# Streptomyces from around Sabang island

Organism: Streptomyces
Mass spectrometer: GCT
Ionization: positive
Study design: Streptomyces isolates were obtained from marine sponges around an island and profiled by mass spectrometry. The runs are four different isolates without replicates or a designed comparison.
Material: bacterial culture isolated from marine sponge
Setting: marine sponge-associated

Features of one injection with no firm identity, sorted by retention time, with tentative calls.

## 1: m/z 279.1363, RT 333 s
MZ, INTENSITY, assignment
120.0788, 8, 
131.0600, 8, C8H7N2+
132.0667, 26, C5H10NO3+
147.0917, 100, C9H11N2+ (piece *n1cnc2cc(C)c(C)cc21)
148.0962, 12, 
Call: Likely alpha-ribazole, Cc1cc2ncn(C3OC(CO)C(O)C3O)c2cc1C (C14H18N2O4, [M+H]+).
Chance of each structure for C14H18N2O4 [M+H]+: 81% alpha-ribazole, Cc1cc2ncn(C3OC(CO)C(O)C3O)c2cc1C; 19% something else

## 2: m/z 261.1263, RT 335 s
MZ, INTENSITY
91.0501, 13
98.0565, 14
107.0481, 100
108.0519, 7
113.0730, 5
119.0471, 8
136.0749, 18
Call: Tentative composition C14H17N2O3+. Another ion of the same compound would help confirm this.

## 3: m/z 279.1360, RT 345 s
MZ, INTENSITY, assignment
120.0800, 10, C8H10N+
123.0774, 5, C3H11N2O3+
131.0598, 10, C8H7N2+
132.0666, 29, C5H10NO3+
147.0906, 100, 
148.0947, 11, 
Call: Likely alpha-ribazole, Cc1cc2ncn(C3OC(CO)C(O)C3O)c2cc1C (C14H18N2O4, [M+H]+).
Chance of each structure for C14H18N2O4 [M+H]+: 81% alpha-ribazole, Cc1cc2ncn(C3OC(CO)C(O)C3O)c2cc1C; 19% something else

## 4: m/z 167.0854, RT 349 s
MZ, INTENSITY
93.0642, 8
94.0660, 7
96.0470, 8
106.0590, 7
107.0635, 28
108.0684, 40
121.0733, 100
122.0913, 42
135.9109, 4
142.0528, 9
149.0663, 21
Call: Losses from the precursor: C2H4O2 to 107.0635. No confident formula. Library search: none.

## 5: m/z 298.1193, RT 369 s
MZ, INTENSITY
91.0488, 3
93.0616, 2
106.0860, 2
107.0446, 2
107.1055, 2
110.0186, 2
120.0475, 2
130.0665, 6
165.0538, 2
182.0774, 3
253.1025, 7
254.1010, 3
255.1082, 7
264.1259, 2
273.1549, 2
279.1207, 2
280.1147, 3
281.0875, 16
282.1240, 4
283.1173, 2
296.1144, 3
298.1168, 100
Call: Small ions: 130.0665 C9H8N+, 106.0860 C4H12NO2+. No confident formula. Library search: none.

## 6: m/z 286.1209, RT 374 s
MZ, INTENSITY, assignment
89.0393, 16, C7H5+
91.0405, 13, 
95.0390, 10, 
102.0509, 9, 
103.0498, 10, C3H7N2O2+
111.0771, 13, 
115.0196, 10, 
116.0465, 100, C3H6N3O2+
117.0483, 16, 
126.1207, 7, 
127.0594, 7, 
130.0692, 18, 
135.0833, 10, 
144.0468, 14, 
162.0561, 81, C9H8NO2+
185.1323, 11, 
241.0980, 34, C14H13N2O2+ (CH3NO lost)
252.1490, 10, 
268.9549, 9, 
269.1188, 39, 
270.1030, 25, 
284.1336, 16, 
Call: Tentative composition C15H16N3O3+.
Chance of each structure for C15H15N3O3 [M+H]+: 14% 2-(3-oxo-1,4-diazepane-1-carbonyl)-1H-quinolin-4-one, O=C1CN(C(=O)c2cc(=O)c3ccccc3[nH]2)CCCN1; 86% something else

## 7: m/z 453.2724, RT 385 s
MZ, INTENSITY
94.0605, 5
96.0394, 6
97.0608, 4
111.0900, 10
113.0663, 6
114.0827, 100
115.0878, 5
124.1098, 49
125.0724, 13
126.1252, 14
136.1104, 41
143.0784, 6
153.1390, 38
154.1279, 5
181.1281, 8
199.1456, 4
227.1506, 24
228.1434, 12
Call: Small ions: 153.1390 C9H17N2+, 125.0724 C6H9N2O+. No confident formula. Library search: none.

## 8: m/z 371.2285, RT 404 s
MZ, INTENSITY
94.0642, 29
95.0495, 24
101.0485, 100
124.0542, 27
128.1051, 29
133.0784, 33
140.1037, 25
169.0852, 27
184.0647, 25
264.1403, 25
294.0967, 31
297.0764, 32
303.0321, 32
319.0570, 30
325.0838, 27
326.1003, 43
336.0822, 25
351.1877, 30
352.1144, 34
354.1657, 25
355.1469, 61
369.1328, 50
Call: No confident formula. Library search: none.

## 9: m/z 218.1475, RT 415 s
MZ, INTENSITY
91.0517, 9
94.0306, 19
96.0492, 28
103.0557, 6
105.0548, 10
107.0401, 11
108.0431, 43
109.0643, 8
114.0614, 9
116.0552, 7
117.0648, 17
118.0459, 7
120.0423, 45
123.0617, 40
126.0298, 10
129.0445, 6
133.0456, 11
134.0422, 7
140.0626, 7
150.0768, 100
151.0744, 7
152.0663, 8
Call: No confident formula. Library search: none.

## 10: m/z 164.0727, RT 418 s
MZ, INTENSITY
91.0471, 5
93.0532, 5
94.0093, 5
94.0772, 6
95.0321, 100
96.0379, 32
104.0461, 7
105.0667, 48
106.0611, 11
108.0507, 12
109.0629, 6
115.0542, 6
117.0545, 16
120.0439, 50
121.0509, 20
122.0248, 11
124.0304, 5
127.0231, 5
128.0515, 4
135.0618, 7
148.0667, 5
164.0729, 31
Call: Ion C9H10NO2+, likely [M+H]+ of C9H9NO2; structure open. Much of the strong signal is not assigned to this ion.

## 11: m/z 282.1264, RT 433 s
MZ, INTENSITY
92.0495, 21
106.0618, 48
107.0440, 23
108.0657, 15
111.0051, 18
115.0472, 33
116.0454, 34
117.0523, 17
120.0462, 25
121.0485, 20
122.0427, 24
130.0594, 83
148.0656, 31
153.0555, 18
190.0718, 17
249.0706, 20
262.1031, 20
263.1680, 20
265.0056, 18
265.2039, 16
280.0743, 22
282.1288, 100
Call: Small ions: 108.0657 C3H10NO3+, 92.0495 C6H6N+. No confident formula. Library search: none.

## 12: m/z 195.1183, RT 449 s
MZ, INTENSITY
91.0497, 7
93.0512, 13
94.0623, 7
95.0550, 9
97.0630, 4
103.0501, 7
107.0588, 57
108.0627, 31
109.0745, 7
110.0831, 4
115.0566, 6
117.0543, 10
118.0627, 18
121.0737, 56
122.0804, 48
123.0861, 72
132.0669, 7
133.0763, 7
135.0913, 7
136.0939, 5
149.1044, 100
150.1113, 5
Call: No confident formula. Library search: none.

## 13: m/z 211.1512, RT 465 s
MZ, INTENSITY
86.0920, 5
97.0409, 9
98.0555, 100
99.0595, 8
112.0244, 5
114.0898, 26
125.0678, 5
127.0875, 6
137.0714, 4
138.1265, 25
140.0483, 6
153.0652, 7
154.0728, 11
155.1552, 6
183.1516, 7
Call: No confident formula. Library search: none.

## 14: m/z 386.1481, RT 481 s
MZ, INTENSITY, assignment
91.0497, 68, C2H7N2O2+
115.0334, 11, 
117.0506, 13, 
123.0745, 11, 
129.0494, 11, 
132.0968, 22, 
133.0476, 14, 
136.0611, 100, 
157.0974, 10, C7H13N2O2+
198.0759, 11, C9H12NO4+
271.0458, 14, C12H7N4O4+
272.1072, 11, C17H12N4+•
312.1310, 13, 
315.1340, 13, C17H19N2O4+ (CHN3O lost)
324.1458, 13, C17H18N5O2+ (CH2O3 lost)
327.1459, 13, C17H19N4O3+ (CHNO2 lost)
328.0956, 12, C16H14N3O5+ (C2H6N2 lost)
340.1260, 11, 
352.1152, 24, C18H16N4O4+•
367.1502, 13, 
370.1446, 18, 
384.1851, 11, 
Call: Ion C18H20N5O5+, likely [M+H]+ of C18H19N5O5; structure open. A better scan would help confirm this.
Chance of each structure for C18H19N5O5 [M+H]+: 11% Cc1ccc(C(=O)OCC2OC(n3cnc4c(N)ncnc43)C(O)C2O)cc1; 8% Nc1ncnc2c1ncn2C1OC(COC(=O)Cc2ccccc2)C(O)C1O; 81% something else

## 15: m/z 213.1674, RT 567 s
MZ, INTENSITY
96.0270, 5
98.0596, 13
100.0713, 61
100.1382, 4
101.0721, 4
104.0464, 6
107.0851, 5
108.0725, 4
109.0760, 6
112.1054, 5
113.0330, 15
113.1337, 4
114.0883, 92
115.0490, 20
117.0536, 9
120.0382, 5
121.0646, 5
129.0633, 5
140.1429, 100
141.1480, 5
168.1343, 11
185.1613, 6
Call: No confident formula. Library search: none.

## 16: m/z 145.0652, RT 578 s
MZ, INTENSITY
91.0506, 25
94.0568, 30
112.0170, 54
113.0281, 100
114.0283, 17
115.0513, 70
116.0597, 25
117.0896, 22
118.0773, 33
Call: Ion C10H9O+, likely [M+H]+ of C10H8O; structure open. Much of the strong signal is not assigned to this ion.

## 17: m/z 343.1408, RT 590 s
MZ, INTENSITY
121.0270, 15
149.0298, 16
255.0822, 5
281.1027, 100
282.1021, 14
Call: Candidate ion formulas, none certain: C17H19N4O4+ 0.38. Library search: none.

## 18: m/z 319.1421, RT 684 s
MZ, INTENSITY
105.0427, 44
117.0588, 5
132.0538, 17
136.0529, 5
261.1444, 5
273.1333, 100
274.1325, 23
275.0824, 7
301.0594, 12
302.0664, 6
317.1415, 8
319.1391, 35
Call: Candidate ion formulas, none certain: C15H19N4O4+ 0.22. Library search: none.

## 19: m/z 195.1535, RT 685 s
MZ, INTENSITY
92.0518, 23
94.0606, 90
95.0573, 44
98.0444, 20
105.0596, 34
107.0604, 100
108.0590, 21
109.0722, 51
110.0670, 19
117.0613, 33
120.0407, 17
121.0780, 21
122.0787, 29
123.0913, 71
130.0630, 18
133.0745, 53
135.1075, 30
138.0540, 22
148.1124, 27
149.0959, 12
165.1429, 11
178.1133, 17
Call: Losses from the precursor: CH2O to 165.1429. No confident formula. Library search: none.

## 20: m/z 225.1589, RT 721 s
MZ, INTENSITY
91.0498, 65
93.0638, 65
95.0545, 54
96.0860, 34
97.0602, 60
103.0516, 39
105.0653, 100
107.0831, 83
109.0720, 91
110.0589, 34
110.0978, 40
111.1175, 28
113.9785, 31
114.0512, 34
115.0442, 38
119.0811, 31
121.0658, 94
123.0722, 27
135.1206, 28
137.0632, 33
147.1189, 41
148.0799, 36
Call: Small ions: 121.0658 C8H9O+, 119.0811 C4H11N2O2+, 111.1175 C8H15+, 105.0653 C3H9N2O2+. No confident formula. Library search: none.

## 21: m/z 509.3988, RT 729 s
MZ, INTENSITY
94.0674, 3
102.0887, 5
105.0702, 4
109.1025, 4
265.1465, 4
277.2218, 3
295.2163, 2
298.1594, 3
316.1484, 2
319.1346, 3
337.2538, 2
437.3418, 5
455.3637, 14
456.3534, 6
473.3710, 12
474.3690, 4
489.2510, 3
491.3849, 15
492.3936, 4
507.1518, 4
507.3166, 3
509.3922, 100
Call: Losses from the precursor: H2O to 491.3849, 3 H2O to 455.3637. Small ions: 109.1025 C8H13+, 105.0702 C8H9+. No confident formula. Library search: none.

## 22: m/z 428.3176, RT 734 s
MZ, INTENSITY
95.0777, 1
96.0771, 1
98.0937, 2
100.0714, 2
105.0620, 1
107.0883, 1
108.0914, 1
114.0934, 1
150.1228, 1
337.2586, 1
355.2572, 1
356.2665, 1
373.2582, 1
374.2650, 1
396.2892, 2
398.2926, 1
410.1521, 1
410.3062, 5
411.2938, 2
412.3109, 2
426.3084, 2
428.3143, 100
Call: Tentative composition C27H42NO3+.
